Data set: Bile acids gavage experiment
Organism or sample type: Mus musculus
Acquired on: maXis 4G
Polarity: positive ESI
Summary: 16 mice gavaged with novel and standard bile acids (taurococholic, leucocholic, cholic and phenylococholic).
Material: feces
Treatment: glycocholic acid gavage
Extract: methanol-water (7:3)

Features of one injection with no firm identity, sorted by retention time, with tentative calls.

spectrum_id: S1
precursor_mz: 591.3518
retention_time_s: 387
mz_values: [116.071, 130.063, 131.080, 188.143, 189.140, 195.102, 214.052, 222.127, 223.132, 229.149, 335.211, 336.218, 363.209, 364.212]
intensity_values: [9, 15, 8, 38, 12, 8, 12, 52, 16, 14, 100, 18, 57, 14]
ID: Ion formula probably C34H47N4O5+. (p = 0.63).
Peak formulas, by exact mass: m/z 363.209 C23H27N2O2+; m/z 336.218 C19H30NO4+; m/z 335.211 C22H27N2O+; m/z 222.127 C16H16N+; m/z 195.102 C11H15O3+; m/z 189.140 C12H17N2+; m/z 188.143 C13H18N+; m/z 116.071 C5H10NO2+

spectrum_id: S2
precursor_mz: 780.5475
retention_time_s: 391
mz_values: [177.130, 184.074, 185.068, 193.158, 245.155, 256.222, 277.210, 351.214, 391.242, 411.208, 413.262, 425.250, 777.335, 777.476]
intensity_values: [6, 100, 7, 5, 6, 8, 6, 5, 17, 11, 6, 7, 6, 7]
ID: Ion C44H79NO8P+, likely [M+H]+ of C44H78NO8P; structure open. Class: Glycerophospholipids. (p = 0.74).
Peak formulas, by exact mass: m/z 351.214 C20H31O5+; m/z 245.155 C16H21O2+; m/z 193.158 C13H21O+; m/z 184.074 C5H15NO4P+

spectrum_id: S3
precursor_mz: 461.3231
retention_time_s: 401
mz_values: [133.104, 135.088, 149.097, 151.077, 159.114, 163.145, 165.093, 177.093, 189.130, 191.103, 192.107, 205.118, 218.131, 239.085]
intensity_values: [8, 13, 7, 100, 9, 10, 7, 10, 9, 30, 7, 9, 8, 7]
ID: Ion formula probably C28H45O5+. Much of the strong signal is not assigned to this ion.

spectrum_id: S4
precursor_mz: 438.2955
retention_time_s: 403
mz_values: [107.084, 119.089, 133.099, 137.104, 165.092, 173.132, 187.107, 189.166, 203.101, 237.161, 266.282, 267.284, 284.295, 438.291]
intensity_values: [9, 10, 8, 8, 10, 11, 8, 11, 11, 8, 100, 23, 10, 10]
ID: A weak lead: LPE O-16:1, C21H44NO6P, [M+H]+. (p = 0.58).
Peak formulas, by exact mass: m/z 284.295 C18H38NO+; m/z 266.282 C18H36N+; m/z 237.161 C11H26O3P+; m/z 173.132 C13H17+; m/z 107.084 C8H11+

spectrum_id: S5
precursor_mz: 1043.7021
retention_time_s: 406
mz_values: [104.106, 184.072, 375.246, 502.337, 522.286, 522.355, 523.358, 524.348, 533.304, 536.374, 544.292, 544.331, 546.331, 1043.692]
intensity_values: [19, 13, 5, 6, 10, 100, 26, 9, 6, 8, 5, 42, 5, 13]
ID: The ion is C52H105N2O14P2+. A better scan would help confirm this. Much of the strong signal is not assigned to this ion.

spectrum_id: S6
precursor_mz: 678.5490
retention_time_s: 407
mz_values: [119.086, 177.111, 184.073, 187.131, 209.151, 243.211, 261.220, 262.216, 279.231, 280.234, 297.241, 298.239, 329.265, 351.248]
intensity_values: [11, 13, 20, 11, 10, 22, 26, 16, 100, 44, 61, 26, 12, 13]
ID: Fragments with one fitting formula: 119.086 C9H11+. Formula: undetermined. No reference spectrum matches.

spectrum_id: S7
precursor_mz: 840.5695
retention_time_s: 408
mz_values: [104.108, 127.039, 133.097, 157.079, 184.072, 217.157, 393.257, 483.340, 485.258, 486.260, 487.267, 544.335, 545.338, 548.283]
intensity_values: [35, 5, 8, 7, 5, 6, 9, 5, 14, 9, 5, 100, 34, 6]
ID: A weak lead: PC 36:2;O2, C44H84NO10P, [M+Na]+. Another ion of the same compound would help confirm this. (p = 0.61).
Peak formulas, by exact mass: m/z 487.267 C21H44O10P+; m/z 127.039 C6H7O3+; m/z 104.108 C5H14NO+

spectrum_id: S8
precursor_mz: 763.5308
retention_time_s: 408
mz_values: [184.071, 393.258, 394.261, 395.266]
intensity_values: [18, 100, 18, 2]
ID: Ion formula probably C42H76NaO10+. (p = 0.56)

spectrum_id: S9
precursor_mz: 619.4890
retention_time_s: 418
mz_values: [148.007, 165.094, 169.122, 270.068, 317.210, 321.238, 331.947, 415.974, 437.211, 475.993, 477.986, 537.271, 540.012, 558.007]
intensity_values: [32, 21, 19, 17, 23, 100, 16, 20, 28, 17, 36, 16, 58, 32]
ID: Ion formula probably C36H68NaO6+. A better scan would help confirm this. Much of the strong signal is not assigned to this ion.

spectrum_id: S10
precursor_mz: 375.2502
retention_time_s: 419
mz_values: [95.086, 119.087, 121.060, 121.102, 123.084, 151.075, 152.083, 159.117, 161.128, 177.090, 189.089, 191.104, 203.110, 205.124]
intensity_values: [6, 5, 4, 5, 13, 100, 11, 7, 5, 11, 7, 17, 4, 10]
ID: [M+H]+ of C23H34O4; best candidate, uncertain: CC(=CCCC1(C)CCc2cc(O)c(C)c(C)c2O1)CCCC(C)C(=O)O. (p = 0.57).
Peak formulas, by exact mass: m/z 205.124 C13H17O2+; m/z 177.090 C11H13O2+; m/z 159.117 C12H15+; m/z 151.075 C9H11O2+; m/z 121.102 C9H13+; m/z 119.087 C9H11+; m/z 95.086 C7H11+
Structure candidates for C23H34O4 [M+H]+, most likely first: CC(=CCCC1(C)CCc2cc(O)c(C)c(C)c2O1)CCCC(C)C(=O)O, p=0.57; other, p=0.43

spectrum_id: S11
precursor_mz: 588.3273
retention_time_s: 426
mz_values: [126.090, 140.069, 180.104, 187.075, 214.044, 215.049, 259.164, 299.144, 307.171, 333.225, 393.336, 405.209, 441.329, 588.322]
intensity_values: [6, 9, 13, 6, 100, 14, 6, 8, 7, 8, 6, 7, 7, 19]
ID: Ion C34H47NNaO6+, likely [M+Na]+ of C34H47NO6; structure open. Another ion of the same compound would help confirm this. (p = 0.78).
Peak formulas, by exact mass: m/z 588.322 C34H47NNaO6+ precursor; m/z 405.209 C26H29O4+; m/z 333.225 C17H33O6+; m/z 307.171 C21H23O2+; m/z 259.164 C15H24NaO2+; m/z 187.075 C12H11O2+

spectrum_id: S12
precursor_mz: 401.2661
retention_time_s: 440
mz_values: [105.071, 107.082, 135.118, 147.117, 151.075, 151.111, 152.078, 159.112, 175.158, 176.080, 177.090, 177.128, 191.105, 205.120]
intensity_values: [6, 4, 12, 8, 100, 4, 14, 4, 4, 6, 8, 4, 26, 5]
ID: [M+H]+ of C25H36O4; best candidate, uncertain: 11'-carboxy-gamma-tocotrienol, CC(=CCCC1(C)CCc2cc(O)c(C)c(C)c2O1)CCC=C(C)CCC(=O)O. Class: Prenol lipids. (p = 0.54).
Peak formulas, by exact mass: m/z 205.120 C13H17O2+; m/z 191.105 C12H15O2+; m/z 177.090 C11H13O2+; m/z 151.075 C9H11O2+; m/z 147.117 C11H15+; m/z 135.118 C10H15+; m/z 105.071 C8H9+
Structure candidates for C25H36O4 [M+H]+, most likely first: 11'-carboxy-gamma-tocotrienol, CC(=CCCC1(C)CCc2cc(O)c(C)c(C)c2O1)CCC=C(C)CCC(=O)O, p=0.54; other, p=0.46

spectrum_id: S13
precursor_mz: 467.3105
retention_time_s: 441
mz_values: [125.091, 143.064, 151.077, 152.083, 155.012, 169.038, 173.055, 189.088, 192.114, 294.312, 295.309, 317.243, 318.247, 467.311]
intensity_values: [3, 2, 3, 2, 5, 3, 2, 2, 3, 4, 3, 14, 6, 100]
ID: Ion formula probably C28H44NaO4+. Another ion of the same compound would help confirm this.

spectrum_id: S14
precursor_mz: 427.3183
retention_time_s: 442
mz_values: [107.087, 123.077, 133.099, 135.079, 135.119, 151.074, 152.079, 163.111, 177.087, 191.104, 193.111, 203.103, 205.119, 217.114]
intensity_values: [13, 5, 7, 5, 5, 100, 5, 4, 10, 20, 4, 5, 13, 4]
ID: Ion formula probably C28H43O3+. (p = 0.88).
Peak formulas, by exact mass: m/z 151.074 C9H11O2+; m/z 135.079 C9H11O+
Structure candidates for C28H42O3 [M+H]+, most likely first: 13'-Hydroxy-gamma-tocotrienol, CC(=CCCC(C)=CCCC(C)=CCCC1(C)CCc2cc(O)c(C)c(C)c2O1)CO, p=0.14; other, p=0.86

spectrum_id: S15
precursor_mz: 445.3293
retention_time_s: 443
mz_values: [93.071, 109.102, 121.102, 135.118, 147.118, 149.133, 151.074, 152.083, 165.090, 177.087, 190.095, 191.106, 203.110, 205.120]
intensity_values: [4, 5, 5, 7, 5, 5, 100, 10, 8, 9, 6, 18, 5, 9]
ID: Ion C28H45O4+, likely [M+H]+ of C28H44O4; structure open. Class: Prenol lipids. (p = 0.86).
Peak formulas, by exact mass: m/z 191.106 C12H15O2+; m/z 165.090 C10H13O2+; m/z 151.074 C9H11O2+; m/z 149.133 C11H17+; m/z 147.118 C11H15+; m/z 135.118 C10H15+; m/z 121.102 C9H13+; m/z 109.102 C8H13+

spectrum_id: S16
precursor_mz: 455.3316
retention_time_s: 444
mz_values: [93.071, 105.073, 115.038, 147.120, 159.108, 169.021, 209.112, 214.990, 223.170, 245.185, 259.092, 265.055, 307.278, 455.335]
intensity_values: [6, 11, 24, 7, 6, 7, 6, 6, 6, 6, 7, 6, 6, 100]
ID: The ion is C24H48NaO6+. A better scan would help confirm this.

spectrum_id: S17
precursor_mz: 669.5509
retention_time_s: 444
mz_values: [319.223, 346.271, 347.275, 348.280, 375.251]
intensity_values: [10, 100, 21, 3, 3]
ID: Ion formula probably C40H74N2NaO4+. A better scan would help confirm this. (p = 0.86).
Peak formulas, by exact mass: m/z 319.223 C18H32NaO3+

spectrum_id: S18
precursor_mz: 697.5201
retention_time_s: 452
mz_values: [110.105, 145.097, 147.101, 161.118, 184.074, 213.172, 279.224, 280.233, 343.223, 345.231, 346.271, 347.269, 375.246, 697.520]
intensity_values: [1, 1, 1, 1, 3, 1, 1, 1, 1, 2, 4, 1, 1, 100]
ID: A weak lead: SM 32:1;O2, C37H75N2O6P, [M+Na]+. Another ion of the same compound would help confirm this. (p = 0.68).
Peak formulas, by exact mass: m/z 697.520 C37H75N2NaO6P+ precursor; m/z 161.118 C8H17O3+; m/z 147.101 C7H15O3+; m/z 145.097 C6H13N2O2+

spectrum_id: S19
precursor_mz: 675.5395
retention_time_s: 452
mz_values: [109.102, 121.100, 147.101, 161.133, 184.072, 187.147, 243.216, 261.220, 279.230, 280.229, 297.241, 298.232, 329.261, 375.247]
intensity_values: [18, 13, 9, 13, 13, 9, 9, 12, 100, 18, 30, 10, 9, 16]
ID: Likely the lipid SM 32:1;O2 (C37H75N2O6P, [M+H]+). (p = 0.74).
Peak formulas, by exact mass: m/z 297.241 C18H33O3+; m/z 280.229 C17H30NO2+; m/z 261.220 C18H29O+; m/z 187.147 C14H19+; m/z 184.072 C5H15NO4P+; m/z 161.133 C12H17+; m/z 147.101 C7H15O3+; m/z 121.100 C9H13+; m/z 109.102 C8H13+

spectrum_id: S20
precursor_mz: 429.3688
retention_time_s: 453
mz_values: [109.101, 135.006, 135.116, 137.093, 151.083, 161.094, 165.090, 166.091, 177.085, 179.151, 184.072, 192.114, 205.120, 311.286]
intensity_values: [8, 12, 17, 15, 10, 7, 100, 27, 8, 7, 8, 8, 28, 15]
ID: The ion is C29H49O2+. A better scan would help confirm this. (p = 0.94).
Peak formulas, by exact mass: m/z 165.090 C10H13O2+; m/z 161.094 C11H13O+; m/z 135.116 C10H15+; m/z 109.101 C8H13+

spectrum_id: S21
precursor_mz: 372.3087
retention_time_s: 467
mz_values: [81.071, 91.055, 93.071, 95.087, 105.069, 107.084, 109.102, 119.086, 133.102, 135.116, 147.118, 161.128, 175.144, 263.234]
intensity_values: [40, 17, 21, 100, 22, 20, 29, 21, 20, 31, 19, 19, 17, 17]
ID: Likely the lipid MG 18:2 (C21H38O4, [M+NH4]+). (p = 0.88).
Peak formulas, by exact mass: m/z 147.118 C11H15+; m/z 135.116 C10H15+; m/z 133.102 C10H13+; m/z 119.086 C9H11+; m/z 109.102 C8H13+; m/z 107.084 C8H11+; m/z 105.069 C8H9+; m/z 95.087 C7H11+; m/z 93.071 C7H9+; m/z 91.055 C7H7+

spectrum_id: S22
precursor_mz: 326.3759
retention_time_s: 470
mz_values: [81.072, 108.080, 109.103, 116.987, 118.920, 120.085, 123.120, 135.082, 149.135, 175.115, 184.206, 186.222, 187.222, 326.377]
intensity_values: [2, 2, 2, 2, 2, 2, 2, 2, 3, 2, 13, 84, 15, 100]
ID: Ion C22H48N+, likely [M]+ of C22H48N; structure open. Class: Organonitrogen compounds. A better scan would help confirm this. (p = 0.76).
Peak formulas, by exact mass: m/z 326.377 C22H48N+ precursor; m/z 186.222 C12H28N+; m/z 184.206 C12H26N+
Structure candidates for C22H48N [M]+, most likely first: Didecyl-dimethylammonium, CCCCCCCCCC[N+](C)(C)CCCCCCCCCC, p=0.30; other, p=0.70

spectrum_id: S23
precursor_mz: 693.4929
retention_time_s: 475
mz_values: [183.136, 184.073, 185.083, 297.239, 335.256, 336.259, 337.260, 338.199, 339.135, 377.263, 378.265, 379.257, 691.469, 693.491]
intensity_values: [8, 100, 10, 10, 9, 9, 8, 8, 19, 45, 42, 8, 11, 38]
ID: Ion formula probably C39H70N2O6P+. (p = 0.58).
Peak formulas, by exact mass: m/z 693.491 C39H70N2O6P+ precursor; m/z 184.073 C5H15NO4P+

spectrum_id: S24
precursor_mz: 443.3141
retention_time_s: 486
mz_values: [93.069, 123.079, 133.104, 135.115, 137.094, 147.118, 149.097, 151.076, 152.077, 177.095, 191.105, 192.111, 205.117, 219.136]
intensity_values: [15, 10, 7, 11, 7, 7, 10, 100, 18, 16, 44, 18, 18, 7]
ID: Tentatively CC(=CCCC1(C)CCc2c(C)c(O)cc(C)c2O1)CCC=C(C)CCCC(C)C(=O)O or a related isomer (C28H42O4, [M+H]+). (p = 0.51).
Peak formulas, by exact mass: m/z 219.136 C14H19O2+; m/z 191.105 C12H15O2+; m/z 151.076 C9H11O2+; m/z 149.097 C10H13O+; m/z 135.115 C10H15+; m/z 123.079 C8H11O+; m/z 93.069 C7H9+
Structure candidates for C28H42O4 [M+H]+, most likely first: CC(=CCCC1(C)CCc2c(C)c(O)cc(C)c2O1)CCC=C(C)CCCC(C)C(=O)O, p=0.08; COc1cc(C)c2c(c1)CCC(C)(CCC=C(C)CCC=C(C)CCCC(C)C(=O)O)O2, p=0.08; CC(=CCCC1(C)CCc2cc(O)c(C)c(C)c2O1)CCC=C(C)CCCC(C)C(=O)O (in silico), p=0.07; COC(=O)C(C)CCCC(C)=CCCC(C)=CCCC1(C)CCc2cc(O)cc(C)c2O1, p=0.04; other, p=0.73

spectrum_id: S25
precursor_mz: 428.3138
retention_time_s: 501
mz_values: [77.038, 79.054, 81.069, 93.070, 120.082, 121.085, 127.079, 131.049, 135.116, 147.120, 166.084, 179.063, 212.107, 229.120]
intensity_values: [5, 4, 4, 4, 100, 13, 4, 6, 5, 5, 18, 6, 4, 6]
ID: A weak lead: FA 18:2 amide of phenylalanine, C27H41NO3, [M+H]+. (p = 0.51).
Peak formulas, by exact mass: m/z 229.120 C15H17O2+; m/z 212.107 C14H14NO+; m/z 135.116 C10H15+; m/z 131.049 C9H7O+; m/z 120.082 C8H10N+; m/z 93.070 C7H9+; m/z 81.069 C6H9+; m/z 79.054 C6H7+; m/z 77.038 C6H5+

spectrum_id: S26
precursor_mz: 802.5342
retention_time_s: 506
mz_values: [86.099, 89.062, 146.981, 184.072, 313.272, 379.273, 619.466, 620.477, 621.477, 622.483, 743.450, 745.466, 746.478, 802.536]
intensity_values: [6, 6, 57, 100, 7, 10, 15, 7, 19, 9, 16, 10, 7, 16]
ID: Likely the lipid PC 38:8 (C46H76NO8P, [M+H]+). (p = 0.83).
Peak formulas, by exact mass: m/z 802.536 C46H77NO8P+ precursor; m/z 746.478 C42H69NO8P+; m/z 313.272 C19H37O3+; m/z 184.072 C5H15NO4P+

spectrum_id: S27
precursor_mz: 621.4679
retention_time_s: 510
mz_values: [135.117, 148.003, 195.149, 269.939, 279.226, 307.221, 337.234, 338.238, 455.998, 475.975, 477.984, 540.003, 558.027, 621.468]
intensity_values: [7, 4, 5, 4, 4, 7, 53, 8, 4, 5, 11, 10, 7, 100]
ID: Ion formula probably C35H66NaO7+. (p = 0.57).
Peak formulas, by exact mass: m/z 621.468 C35H66NaO7+ precursor; m/z 135.117 C10H15+

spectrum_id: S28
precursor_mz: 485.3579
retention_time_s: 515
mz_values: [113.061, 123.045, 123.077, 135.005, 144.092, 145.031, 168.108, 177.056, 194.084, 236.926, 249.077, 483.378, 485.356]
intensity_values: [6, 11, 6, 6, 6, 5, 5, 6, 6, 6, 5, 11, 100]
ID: Ion formula probably C29H50NaO4+. (p = 0.70).
Peak formulas, by exact mass: m/z 485.356 C29H50NaO4+ precursor; m/z 177.056 C10H9O3+; m/z 135.005 C5H4NaO3+; m/z 123.077 C6H12NaO+; m/z 123.045 C7H7O2+; m/z 113.061 C6H9O2+
Structure candidates for C29H50O4 [M+Na]+, most likely first: 2-[2-(4-nonylphenoxy)ethoxy]ethyl decanoate, CCCCCCCCCC(=O)OCCOCCOc1ccc(CCCCCCCCC)cc1, p=0.49; other, p=0.51

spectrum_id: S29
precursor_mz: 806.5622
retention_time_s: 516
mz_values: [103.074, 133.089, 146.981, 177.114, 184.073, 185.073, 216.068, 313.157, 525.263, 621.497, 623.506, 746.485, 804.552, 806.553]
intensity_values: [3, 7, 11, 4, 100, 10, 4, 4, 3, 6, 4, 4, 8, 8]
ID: Ion C46H81NO8P+, likely [M+H]+ of C46H80NO8P; structure open. Class: Glycerophospholipids. (p = 0.87).
Peak formulas, by exact mass: m/z 184.073 C5H15NO4P+
